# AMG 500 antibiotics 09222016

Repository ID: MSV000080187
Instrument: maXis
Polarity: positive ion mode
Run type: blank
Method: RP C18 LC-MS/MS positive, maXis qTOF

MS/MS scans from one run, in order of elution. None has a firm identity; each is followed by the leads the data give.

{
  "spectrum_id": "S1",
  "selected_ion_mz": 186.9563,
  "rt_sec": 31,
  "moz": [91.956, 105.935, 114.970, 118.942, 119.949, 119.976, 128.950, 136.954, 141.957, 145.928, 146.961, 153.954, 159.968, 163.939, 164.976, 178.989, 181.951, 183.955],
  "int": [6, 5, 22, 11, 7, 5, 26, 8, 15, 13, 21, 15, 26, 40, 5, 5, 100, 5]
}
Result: Likely inorganic or metal-containing ion.

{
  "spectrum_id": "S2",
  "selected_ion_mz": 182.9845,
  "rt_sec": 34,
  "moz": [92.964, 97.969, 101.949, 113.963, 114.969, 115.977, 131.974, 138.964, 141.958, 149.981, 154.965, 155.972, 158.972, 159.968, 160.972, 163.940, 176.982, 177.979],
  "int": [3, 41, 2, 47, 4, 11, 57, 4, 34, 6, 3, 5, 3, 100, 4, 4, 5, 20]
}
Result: Likely inorganic or metal-containing ion.

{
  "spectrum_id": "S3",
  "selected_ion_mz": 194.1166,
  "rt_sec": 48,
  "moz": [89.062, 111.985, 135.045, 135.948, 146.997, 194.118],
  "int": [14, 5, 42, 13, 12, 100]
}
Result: Best ion formula, uncertain: C11H16NO2+.

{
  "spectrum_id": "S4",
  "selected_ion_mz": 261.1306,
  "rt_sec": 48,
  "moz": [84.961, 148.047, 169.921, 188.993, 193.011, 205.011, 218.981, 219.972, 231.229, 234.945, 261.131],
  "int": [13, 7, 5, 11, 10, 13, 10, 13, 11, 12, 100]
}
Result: Best ion formula, uncertain: C10H22NaO6+. Another ion of the same compound would help confirm this.

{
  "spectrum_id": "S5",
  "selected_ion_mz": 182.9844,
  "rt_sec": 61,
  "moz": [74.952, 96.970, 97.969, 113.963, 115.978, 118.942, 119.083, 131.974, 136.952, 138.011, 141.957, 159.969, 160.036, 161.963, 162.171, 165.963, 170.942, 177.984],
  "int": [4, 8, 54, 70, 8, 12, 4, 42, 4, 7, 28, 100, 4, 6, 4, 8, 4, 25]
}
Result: Likely inorganic or metal-containing ion.

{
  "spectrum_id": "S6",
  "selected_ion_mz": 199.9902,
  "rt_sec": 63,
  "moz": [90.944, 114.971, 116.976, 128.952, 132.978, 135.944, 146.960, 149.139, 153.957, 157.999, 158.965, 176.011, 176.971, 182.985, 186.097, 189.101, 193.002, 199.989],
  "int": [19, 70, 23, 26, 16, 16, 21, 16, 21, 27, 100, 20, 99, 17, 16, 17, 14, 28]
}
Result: Likely inorganic or metal-containing ion.

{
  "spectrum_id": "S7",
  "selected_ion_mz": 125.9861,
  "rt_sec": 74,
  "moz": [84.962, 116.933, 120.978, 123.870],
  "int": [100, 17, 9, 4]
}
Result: Reads as calcium adduct ion (CaC3H4NO2+). This scan alone may not settle the call.

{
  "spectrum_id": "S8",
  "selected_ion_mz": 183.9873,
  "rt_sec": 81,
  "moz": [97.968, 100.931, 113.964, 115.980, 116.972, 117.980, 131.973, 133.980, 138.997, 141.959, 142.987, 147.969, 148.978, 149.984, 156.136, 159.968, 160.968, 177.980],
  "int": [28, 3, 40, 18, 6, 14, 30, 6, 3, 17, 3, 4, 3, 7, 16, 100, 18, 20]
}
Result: Likely inorganic or metal-containing ion.
